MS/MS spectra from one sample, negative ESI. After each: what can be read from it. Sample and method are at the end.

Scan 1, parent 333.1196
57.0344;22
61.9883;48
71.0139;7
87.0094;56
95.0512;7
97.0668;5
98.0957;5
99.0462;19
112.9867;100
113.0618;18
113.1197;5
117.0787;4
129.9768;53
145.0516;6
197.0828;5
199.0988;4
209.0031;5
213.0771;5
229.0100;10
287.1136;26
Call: The ion is C14H21O9-. Another ion of the same compound would help confirm this. The spectrum may be mixed. RT = 14.6 min Collision energy 30.

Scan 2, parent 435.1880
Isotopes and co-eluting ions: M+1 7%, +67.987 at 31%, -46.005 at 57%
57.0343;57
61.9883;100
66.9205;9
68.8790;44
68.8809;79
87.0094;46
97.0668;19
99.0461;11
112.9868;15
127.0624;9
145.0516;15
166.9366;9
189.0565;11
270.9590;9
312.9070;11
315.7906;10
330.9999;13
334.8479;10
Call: Small ions: 87.0094 C3H3O3-, 57.0343 C3H5O-. No confident formula. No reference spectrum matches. RT = 14.6 min Collision energy 30.

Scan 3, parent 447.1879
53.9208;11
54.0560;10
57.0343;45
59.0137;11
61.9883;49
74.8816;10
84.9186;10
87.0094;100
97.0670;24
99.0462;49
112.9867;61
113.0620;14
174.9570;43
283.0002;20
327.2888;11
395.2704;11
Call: Small ions: 87.0094 C3H3O3-, 59.0137 C2H3O2-, 57.0343 C3H5O-. No confident formula. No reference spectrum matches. The spectrum may be mixed. RT = 14.6 min Collision energy 30.

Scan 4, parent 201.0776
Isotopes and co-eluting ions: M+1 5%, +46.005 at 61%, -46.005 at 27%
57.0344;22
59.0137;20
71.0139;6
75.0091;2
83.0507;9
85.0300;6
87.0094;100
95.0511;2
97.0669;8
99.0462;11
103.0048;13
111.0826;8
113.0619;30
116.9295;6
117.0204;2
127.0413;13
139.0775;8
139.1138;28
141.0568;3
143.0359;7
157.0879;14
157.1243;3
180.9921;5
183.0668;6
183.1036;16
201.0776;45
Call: Ion formula probably C9H13O5-. Estimated probability 0.85. RT = 14.7 min Collision energy 30.
Peak assignments: 57.0344 = C3H5O- (loss of C6H8O4); 59.0137 = C2H3O2- (loss of C7H10O3); 71.0139 = C3H3O2- (loss of C6H10O3); 83.0507 = C5H7O- (loss of C4H6O4); 85.0300 = C4H5O2- (loss of C5H8O3); 87.0094 = C3H3O3- (loss of C6H10O2); 97.0669 = C6H9O- (loss of C3H4O4); 99.0462 = C5H7O2- (loss of C4H6O3); 111.0826 = C7H11O- (loss of C2H2O4); 139.0775 = C8H11O2- (loss of CH2O3); 143.0359 = C6H7O4- (loss of C3H6O); 157.0879 = C8H13O3- (loss of CO2); 183.0668 = C9H11O4- (loss of H2O); 201.0776 = precursor

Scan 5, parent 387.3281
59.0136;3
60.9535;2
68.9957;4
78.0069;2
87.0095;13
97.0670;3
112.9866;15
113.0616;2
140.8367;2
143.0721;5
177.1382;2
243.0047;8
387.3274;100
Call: Small ions: 143.0721 C7H11O3-, 113.0616 C6H9O2-, 87.0095 C3H3O3-, 59.0136 C2H3O2-. No confident formula. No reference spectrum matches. The spectrum may be mixed. RT = 14.7 min Collision energy 30.

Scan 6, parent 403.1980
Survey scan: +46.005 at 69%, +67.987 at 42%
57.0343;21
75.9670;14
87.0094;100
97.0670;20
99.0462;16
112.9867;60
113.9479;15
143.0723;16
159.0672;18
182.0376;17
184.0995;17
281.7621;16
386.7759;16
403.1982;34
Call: Small ions: 87.0094 C3H3O3-, 57.0343 C3H5O-. No confident formula. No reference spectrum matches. RT = 14.8 min Collision energy 30.

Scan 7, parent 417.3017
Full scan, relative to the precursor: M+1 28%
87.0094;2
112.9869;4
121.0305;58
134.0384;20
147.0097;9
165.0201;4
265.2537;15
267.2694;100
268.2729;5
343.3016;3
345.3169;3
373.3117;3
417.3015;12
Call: [M-H]- of C26H42O4; a weak lead is 2-octadecoxycarbonylbenzoic acid, CCCCCCCCCCCCCCCCCCOC(=O)c1ccccc1C(=O)O or something close to it. Likely class: Benzene and substituted derivatives. Estimated probability 0.52. RT = 14.8 min Collision energy 30.
Candidates for C26H42O4 [M-H]-, with the chance of each: 2-octadecoxycarbonylbenzoic acid, CCCCCCCCCCCCCCCCCCOC(=O)c1ccccc1C(=O)O, p=0.32; 2-(16-methylheptadecoxycarbonyl)benzoic acid, CC(C)CCCCCCCCCCCCCCCOC(=O)c1ccccc1C(=O)O, p=0.16; not listed, p=0.52
Peak assignments: 121.0305 = C7H5O2-; 134.0384 = C8H6O2-•; 265.2537 = C18H33O- (loss of C8H8O3); 267.2694 = C18H35O- (loss of C8H6O3); 417.3015 = precursor

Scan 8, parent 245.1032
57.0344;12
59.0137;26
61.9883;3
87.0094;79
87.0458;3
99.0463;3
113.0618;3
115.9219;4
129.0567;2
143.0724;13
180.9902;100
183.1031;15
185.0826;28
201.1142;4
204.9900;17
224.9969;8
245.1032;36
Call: Small ions: 87.0094 C3H3O3-, 59.0137 C2H3O2-, 57.0344 C3H5O-. No confident formula. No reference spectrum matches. The spectrum may be mixed. RT = 14.8 min Collision energy 30.

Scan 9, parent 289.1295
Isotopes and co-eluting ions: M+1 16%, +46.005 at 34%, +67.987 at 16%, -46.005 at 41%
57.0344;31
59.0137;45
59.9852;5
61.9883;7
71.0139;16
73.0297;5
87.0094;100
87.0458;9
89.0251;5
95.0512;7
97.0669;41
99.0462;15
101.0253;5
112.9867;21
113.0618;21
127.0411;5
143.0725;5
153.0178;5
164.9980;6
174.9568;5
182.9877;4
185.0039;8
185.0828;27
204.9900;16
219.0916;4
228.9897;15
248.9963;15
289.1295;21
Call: Ion formula probably C13H21O7-. Estimated probability 0.72. RT = 14.8 min Collision energy 30.
Peak assignments: 57.0344 = C3H5O-; 59.0137 = C2H3O2-; 71.0139 = C3H3O2-; 73.0297 = C3H5O2-; 87.0094 = C3H3O3-; 87.0458 = C4H7O2-; 89.0251 = C3H5O3-; 95.0512 = C6H7O- (loss of C7H14O6); 97.0669 = C6H9O- (loss of C7H12O6); 99.0462 = C5H7O2- (loss of C8H14O5); 101.0253 = C4H5O3- (loss of C9H16O4); 113.0618 = C6H9O2- (loss of C7H12O5); 127.0411 = C6H7O3- (loss of C7H14O4); 143.0725 = C7H11O3- (loss of C6H10O4); 185.0828 = C9H13O4- (loss of C4H8O3); 289.1295 = precursor

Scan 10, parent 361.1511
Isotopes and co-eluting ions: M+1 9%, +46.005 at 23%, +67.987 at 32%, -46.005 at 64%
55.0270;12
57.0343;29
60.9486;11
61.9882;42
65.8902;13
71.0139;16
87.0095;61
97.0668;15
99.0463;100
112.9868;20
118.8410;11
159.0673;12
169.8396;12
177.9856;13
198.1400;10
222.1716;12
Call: Small ions: 87.0095 C3H3O3-, 71.0139 C3H3O2-, 57.0343 C3H5O-. No confident formula. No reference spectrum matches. RT = 14.8 min Collision energy 30.

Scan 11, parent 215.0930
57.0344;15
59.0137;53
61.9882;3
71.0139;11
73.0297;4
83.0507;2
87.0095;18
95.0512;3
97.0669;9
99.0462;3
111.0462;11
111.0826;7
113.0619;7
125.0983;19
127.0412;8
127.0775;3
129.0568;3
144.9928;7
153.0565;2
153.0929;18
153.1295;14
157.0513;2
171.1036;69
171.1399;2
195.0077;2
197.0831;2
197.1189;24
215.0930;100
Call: Ion formula probably C10H15O5-. Estimated probability 0.84. The spectrum may be mixed. RT = 14.9 min Collision energy 30.
Peak assignments: 57.0344 = C3H5O- (loss of C7H10O4); 59.0137 = C2H3O2- (loss of C8H12O3); 71.0139 = C3H3O2- (loss of C7H12O3); 73.0297 = C3H5O2- (loss of C7H10O3); 87.0095 = C3H3O3- (loss of C7H12O2); 97.0669 = C6H9O- (loss of C4H6O4); 99.0462 = C5H7O2- (loss of C5H8O3); 111.0462 = C6H7O2- (loss of C4H8O3); 111.0826 = C7H11O- (loss of C3H4O4); 125.0983 = C8H13O- (loss of C2H2O4); 127.0412 = C6H7O3- (loss of C4H8O2); 127.0775 = C7H11O2- (loss of C3H4O3); 129.0568 = C6H9O3- (loss of C4H6O2); 153.0929 = C9H13O2- (loss of CH2O3); 171.1036 = C9H15O3- (loss of CO2); 215.0930 = precursor

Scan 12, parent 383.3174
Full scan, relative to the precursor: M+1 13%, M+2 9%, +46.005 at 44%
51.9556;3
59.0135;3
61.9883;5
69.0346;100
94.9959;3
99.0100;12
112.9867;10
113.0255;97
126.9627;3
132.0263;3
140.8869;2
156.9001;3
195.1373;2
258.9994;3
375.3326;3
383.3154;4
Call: Ion C23H43O4-, likely [M-H]- of C23H44O4; structure open. Likely class: Fatty Acyls. Estimated probability 0.71. RT = 14.9 min Collision energy 30.
Candidates for C23H44O4 [M-H]-, with the chance of each: 5-octadecoxy-5-oxopentanoic acid, CCCCCCCCCCCCCCCCCCOC(=O)CCCC(=O)O, p=0.28; 5-(16-methylheptadecoxy)-5-oxopentanoic acid, CC(C)CCCCCCCCCCCCCCCOC(=O)CCCC(=O)O, p=0.08; 2-methyl-4-octadecoxy-4-oxobutanoic acid, CCCCCCCCCCCCCCCCCCOC(=O)CC(C)C(=O)O, p=0.03; not listed, p=0.61
Peak assignments: 69.0346 = C4H5O-; 113.0255 = C5H5O3-; 383.3154 = precursor

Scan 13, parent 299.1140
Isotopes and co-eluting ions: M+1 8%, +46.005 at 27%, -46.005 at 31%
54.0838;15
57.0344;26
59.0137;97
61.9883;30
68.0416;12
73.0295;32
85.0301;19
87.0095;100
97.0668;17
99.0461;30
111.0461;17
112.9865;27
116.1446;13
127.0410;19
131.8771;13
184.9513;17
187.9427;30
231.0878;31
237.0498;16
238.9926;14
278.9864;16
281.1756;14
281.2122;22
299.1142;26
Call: Ion formula probably C14H19O7-. A better scan would help confirm this. Estimated probability 0.79. RT = 14.9 min Collision energy 30.
Peak assignments: 57.0344 = C3H5O-; 59.0137 = C2H3O2-; 73.0295 = C3H5O2-; 85.0301 = C4H5O2-; 87.0095 = C3H3O3-; 97.0668 = C6H9O-; 99.0461 = C5H7O2-; 111.0461 = C6H7O2- (loss of C8H12O5); 127.0410 = C6H7O3- (loss of C8H12O4); 231.0878 = C10H15O6- (loss of C4H4O); 299.1142 = precursor

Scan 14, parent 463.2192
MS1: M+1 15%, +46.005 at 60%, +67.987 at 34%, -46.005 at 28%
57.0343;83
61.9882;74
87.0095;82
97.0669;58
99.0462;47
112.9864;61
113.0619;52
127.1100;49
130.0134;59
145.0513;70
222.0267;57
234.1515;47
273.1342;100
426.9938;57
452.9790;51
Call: Ion formula probably C21H35O11-. RT = 14.9 min Collision energy 30.

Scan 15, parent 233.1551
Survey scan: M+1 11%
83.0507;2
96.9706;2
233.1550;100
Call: Ion formula probably C15H21O2-. Estimated probability 0.64. RT = 15.0 min Collision energy 30.
Peak assignments: 83.0507 = C5H7O- (loss of C10H14O); 233.1550 = precursor

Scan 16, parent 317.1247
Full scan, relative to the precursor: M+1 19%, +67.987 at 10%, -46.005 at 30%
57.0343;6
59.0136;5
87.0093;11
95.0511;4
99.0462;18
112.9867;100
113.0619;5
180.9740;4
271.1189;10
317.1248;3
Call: Ion formula probably C14H21O8-. Another ion of the same compound would help confirm this. RT = 15.0 min Collision energy 30.

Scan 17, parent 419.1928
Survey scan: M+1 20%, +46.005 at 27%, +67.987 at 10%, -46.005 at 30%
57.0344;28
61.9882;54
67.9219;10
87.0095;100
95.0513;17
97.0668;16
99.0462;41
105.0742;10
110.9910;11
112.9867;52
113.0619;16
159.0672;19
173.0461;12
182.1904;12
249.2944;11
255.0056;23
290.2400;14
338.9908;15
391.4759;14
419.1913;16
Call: Reads as magnesium adduct ion (MgC18H34NO6Cl-). Estimated probability 0.55. RT = 15.0 min Collision energy 30.

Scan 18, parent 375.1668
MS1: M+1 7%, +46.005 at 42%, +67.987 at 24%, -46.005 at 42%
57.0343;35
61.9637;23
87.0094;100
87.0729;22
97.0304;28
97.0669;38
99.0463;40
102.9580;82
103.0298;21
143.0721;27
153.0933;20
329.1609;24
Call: Ion formula probably C17H27O9-. Estimated probability 0.69. RT = 15.0 min Collision energy 30.
Peak assignments: 57.0343 = C3H5O-; 87.0094 = C3H3O3-; 97.0304 = C5H5O2-; 97.0669 = C6H9O-; 143.0721 = C7H11O3-; 153.0933 = C9H13O2-; 329.1609 = C16H25O7- (loss of CH2O2)

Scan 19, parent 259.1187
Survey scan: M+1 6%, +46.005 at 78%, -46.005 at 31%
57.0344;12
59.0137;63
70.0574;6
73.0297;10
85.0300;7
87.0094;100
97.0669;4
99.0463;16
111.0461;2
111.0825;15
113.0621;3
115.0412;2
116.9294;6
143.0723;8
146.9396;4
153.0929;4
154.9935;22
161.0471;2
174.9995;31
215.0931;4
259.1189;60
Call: Ion formula probably C12H19O6-. Estimated probability 0.82. RT = 15.0 min Collision energy 30.
Peak assignments: 57.0344 = C3H5O-; 59.0137 = C2H3O2-; 73.0297 = C3H5O2- (loss of C9H14O4); 85.0300 = C4H5O2- (loss of C8H14O4); 87.0094 = C3H3O3- (loss of C9H16O3); 111.0825 = C7H11O- (loss of C5H8O5); 143.0723 = C7H11O3- (loss of C5H8O3); 215.0931 = C10H15O5- (loss of C2H4O); 259.1189 = precursor

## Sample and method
Sample origin: Homo sapiens
MS platform: Thermo Q Exactive Orbitrap
Strain: MiaPaCa-2
Extract: methanol/MTBE/water lipid extraction (upper MTBE phase)
Material: pancreatic cancer cells
Sample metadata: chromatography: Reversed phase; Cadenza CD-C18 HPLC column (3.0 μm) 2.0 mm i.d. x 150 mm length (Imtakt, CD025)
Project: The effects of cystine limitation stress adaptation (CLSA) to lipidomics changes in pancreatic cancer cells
